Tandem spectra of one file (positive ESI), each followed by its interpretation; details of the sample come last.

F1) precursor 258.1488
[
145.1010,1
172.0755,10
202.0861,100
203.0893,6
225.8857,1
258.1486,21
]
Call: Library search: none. Formula: undetermined. Eluted at 5.0 min.

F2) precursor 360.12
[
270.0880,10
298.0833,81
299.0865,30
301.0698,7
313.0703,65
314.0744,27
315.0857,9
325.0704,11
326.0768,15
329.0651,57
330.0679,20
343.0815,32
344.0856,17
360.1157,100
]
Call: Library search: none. Formula: undetermined. Eluted at 5.0 min.

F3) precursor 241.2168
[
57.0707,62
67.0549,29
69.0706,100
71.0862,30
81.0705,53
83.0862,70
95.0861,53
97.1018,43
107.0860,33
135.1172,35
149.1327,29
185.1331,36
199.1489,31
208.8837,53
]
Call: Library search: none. Formula: undetermined. Fragments with one fitting formula: 97.1018 C7H13+, 95.0861 C7H11+, 83.0862 C6H11+, 81.0705 C6H9+, 71.0862 C5H11+, 69.0706 C5H9+, 67.0549 C5H7+, 57.0707 C4H9+. Eluted at 5.0 min.

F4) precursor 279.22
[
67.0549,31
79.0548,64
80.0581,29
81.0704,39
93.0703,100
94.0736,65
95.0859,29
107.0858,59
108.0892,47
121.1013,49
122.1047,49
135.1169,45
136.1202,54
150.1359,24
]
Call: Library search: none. Formula: undetermined. Fragments with one fitting formula: 79.0548 C6H7+, 67.0549 C5H7+. Eluted at 5.3 min.

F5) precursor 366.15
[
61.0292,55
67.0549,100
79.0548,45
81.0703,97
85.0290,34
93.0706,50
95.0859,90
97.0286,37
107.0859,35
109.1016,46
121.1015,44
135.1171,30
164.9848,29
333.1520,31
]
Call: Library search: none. Formula: undetermined. Fragments with one fitting formula: 109.1016 C8H13+, 107.0859 C8H11+, 95.0859 C7H11+, 93.0706 C7H9+, 85.0290 C4H5O2+, 81.0703 C6H9+, 79.0548 C6H7+, 67.0549 C5H7+, 61.0292 C2H5O2+. Eluted at 5.2 min.

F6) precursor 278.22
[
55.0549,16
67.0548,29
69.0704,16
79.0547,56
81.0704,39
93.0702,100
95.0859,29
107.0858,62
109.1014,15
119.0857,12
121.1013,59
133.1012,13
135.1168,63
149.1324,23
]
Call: Ion formula C18H29O2+; adduct and structure open. Likely class: Fatty Acyls. What was isolated is the M+1 isotope of that ion. Eluted at 5.3 min.

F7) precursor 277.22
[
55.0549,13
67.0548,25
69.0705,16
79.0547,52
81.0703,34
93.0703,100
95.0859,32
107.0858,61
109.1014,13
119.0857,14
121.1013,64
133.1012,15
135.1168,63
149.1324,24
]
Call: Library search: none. Formula: undetermined. Fragments with one fitting formula: 69.0705 C5H9+, 67.0548 C5H7+, 55.0549 C4H7+. Eluted at 5.3 min.

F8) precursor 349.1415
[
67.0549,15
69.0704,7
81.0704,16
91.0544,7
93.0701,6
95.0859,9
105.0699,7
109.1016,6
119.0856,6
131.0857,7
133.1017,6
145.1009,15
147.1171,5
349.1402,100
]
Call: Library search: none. Formula: undetermined. Fragments with one fitting formula: 147.1171 C11H15+, 145.1009 C11H13+, 131.0857 C10H11+, 119.0856 C9H11+, 109.1016 C8H13+, 105.0699 C8H9+, 95.0859 C7H11+, 93.0701 C7H9+, 91.0544 C7H7+, 81.0704 C6H9+, 69.0704 C5H9+, 67.0549 C5H7+. Commonly read as 91.0544 (benzyl or tropylium), though other structures fit. Eluted at 5.1 min.

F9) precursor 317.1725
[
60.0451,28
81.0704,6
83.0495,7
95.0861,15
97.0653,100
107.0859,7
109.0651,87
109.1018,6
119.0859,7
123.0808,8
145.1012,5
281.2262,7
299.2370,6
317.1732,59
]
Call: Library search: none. Formula: undetermined. Fragments with one fitting formula: 123.0808 C8H11O+, 119.0859 C9H11+, 109.1018 C8H13+, 109.0651 C7H9O+, 107.0859 C8H11+, 97.0653 C6H9O+, 95.0861 C7H11+, 83.0495 C5H7O+, 81.0704 C6H9+, 60.0451 C2H6NO+. Eluted at 5.2 min.

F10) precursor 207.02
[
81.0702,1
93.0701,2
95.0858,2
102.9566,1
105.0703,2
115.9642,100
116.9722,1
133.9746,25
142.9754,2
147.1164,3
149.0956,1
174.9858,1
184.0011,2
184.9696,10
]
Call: Reads as inorganic or metal-containing ion. A better scan would help confirm this. Eluted at 5.2 min.

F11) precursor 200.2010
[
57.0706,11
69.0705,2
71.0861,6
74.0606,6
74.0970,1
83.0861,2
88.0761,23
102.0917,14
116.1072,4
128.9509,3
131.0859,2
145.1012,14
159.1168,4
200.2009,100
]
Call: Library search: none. Formula: undetermined. Fragments with one fitting formula: 102.0917 C5H12NO+, 88.0761 C4H10NO+, 83.0861 C6H11+, 74.0970 C4H12N+, 74.0606 C3H8NO+, 71.0861 C5H11+, 69.0705 C5H9+, 57.0706 C4H9+. Eluted at 5.4 min.

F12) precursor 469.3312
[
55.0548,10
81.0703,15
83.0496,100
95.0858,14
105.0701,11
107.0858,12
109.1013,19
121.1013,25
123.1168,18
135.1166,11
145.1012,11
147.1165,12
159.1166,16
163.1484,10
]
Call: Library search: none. Formula: undetermined. Fragments with one fitting formula: 163.1484 C12H19+, 159.1166 C12H15+, 147.1165 C11H15+, 145.1012 C11H13+, 123.1168 C9H15+, 109.1013 C8H13+, 107.0858 C8H11+, 105.0701 C8H9+, 95.0858 C7H11+, 83.0496 C5H7O+, 81.0703 C6H9+, 55.0548 C4H7+. Eluted at 5.4 min.

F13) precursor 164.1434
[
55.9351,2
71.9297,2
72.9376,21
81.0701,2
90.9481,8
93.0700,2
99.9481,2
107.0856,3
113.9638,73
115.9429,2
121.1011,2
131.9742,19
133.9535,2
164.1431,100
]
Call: Reads as inorganic or metal-containing ion. Eluted at 5.1 min.

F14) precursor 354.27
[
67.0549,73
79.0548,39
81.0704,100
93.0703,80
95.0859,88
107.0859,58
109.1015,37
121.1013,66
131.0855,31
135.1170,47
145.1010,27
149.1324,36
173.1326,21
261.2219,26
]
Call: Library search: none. Formula: undetermined. Fragments with one fitting formula: 149.1324 C11H17+, 145.1010 C11H13+, 131.0855 C10H11+, 109.1015 C8H13+, 107.0859 C8H11+, 95.0859 C7H11+, 93.0703 C7H9+, 81.0704 C6H9+, 79.0548 C6H7+, 67.0549 C5H7+. Eluted at 5.4 min.

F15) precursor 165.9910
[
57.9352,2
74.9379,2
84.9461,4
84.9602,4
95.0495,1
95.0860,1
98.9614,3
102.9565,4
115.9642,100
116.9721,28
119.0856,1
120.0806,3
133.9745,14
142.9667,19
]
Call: Reads as inorganic or metal-containing ion. Eluted at 5.1 min.

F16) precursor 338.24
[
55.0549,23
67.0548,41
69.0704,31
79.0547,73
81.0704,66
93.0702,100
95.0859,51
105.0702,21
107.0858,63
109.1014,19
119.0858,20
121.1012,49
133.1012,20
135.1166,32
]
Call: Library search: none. Formula: undetermined. Fragments with one fitting formula: 119.0858 C9H11+, 109.1014 C8H13+, 107.0858 C8H11+, 105.0702 C8H9+, 95.0859 C7H11+, 93.0702 C7H9+, 81.0704 C6H9+, 79.0547 C6H7+, 69.0704 C5H9+, 67.0548 C5H7+, 55.0549 C4H7+. Eluted at 5.1 min.

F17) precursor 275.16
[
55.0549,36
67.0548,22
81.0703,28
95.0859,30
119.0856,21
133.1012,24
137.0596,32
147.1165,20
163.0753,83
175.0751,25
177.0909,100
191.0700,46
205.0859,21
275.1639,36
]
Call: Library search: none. Formula: undetermined. Fragments with one fitting formula: 147.1165 C11H15+, 119.0856 C9H11+, 95.0859 C7H11+, 81.0703 C6H9+, 67.0548 C5H7+, 55.0549 C4H7+. Eluted at 5.2 min.

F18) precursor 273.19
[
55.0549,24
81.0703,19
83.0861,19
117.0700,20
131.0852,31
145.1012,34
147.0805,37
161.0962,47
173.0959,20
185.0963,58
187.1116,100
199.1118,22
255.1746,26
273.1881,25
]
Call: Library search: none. Formula: undetermined. Fragments with one fitting formula: 83.0861 C6H11+, 81.0703 C6H9+, 55.0549 C4H7+. Eluted at 5.0 min.

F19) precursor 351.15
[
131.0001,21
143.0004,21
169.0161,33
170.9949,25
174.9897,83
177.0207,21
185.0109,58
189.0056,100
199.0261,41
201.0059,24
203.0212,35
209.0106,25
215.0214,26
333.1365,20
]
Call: Likely nickel adduct ion: NiC15H33O3S+. Eluted at 5.3 min.

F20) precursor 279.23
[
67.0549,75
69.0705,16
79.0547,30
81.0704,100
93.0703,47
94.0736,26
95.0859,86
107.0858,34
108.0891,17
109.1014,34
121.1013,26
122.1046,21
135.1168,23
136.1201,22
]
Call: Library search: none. Formula: undetermined. Fragments with one fitting formula: 79.0547 C6H7+, 69.0705 C5H9+, 67.0549 C5H7+. Eluted at 5.4 min.

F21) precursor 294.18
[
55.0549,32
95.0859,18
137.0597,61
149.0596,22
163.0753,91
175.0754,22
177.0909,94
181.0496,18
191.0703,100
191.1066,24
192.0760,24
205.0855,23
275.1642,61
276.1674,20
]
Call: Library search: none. Formula: undetermined. Fragments with one fitting formula: 95.0859 C7H11+, 55.0549 C4H7+. Eluted at 5.2 min.

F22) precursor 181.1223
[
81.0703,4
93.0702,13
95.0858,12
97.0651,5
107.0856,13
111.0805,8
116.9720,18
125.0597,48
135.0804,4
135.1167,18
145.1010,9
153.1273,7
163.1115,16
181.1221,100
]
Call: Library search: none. Formula: undetermined. Fragments with one fitting formula: 107.0856 C8H11+, 97.0651 C6H9O+, 95.0858 C7H11+, 93.0702 C7H9+, 81.0703 C6H9+. Eluted at 5.1 min.

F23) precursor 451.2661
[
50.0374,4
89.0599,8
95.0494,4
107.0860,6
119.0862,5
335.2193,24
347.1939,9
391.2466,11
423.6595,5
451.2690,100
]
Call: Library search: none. Formula: undetermined. Fragments with one fitting formula: 119.0862 C9H11+, 107.0860 C8H11+, 95.0494 C6H7O+, 89.0599 C4H9O2+. Commonly read as 89.0599 (polyethylene glycol unit), though other structures fit. Eluted at 5.2 min.

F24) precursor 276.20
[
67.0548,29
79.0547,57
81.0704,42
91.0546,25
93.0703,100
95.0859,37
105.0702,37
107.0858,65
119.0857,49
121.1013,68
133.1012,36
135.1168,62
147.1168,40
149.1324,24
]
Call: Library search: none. Formula: undetermined. Fragments with one fitting formula: 67.0548 C5H7+. Eluted at 5.3 min.

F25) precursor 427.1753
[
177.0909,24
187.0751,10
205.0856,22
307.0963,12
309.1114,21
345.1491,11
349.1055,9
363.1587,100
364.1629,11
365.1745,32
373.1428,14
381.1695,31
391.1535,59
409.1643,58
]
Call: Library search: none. Formula: undetermined. Eluted at 5.2 min.

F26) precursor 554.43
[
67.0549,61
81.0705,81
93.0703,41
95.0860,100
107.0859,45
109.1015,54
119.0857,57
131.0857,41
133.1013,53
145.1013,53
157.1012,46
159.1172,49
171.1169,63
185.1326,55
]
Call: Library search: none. Formula: undetermined. Fragments with one fitting formula: 171.1169 C13H15+, 159.1172 C12H15+, 157.1012 C12H13+, 145.1013 C11H13+, 131.0857 C10H11+, 119.0857 C9H11+, 109.1015 C8H13+, 107.0859 C8H11+, 95.0860 C7H11+, 93.0703 C7H9+, 81.0705 C6H9+, 67.0549 C5H7+. Eluted at 5.4 min.

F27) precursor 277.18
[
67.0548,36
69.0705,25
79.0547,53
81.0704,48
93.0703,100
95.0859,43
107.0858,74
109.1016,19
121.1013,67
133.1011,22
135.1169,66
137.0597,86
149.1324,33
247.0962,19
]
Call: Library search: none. Formula: undetermined. Fragments with one fitting formula: 149.1324 C11H17+, 109.1016 C8H13+, 107.0858 C8H11+, 95.0859 C7H11+, 93.0703 C7H9+, 81.0704 C6H9+, 79.0547 C6H7+, 69.0705 C5H9+, 67.0548 C5H7+. Eluted at 5.1 min.

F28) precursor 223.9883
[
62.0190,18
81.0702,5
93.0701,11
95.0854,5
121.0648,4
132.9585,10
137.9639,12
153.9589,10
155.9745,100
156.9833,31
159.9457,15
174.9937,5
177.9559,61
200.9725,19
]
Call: Reads as inorganic or metal-containing ion. Eluted at 5.1 min.

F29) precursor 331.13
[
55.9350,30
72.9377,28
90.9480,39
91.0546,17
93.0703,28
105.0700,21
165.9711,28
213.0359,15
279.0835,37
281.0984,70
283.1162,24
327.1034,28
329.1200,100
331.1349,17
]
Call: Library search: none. Formula: undetermined. Fragments with one fitting formula: 105.0700 C8H9+, 93.0703 C7H9+, 91.0546 C7H7+. Commonly read as 91.0546 (benzyl or tropylium), though other structures fit. Eluted at 5.3 min.

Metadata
Organism or sample type: Euphorbiaceae
Acquired on: Q-Exactive Plus
Preparation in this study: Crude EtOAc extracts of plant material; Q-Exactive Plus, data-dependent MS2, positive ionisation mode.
Material: plant crude extract
Extract: ethyl acetate
Method: Q-Exactive Plus, ddMS2, positive mode
Setting: New Caledonia
Study: New Caledonian Euphorbiaceae part1
Tags: euphorbiaceae, new-caledonia
MassIVE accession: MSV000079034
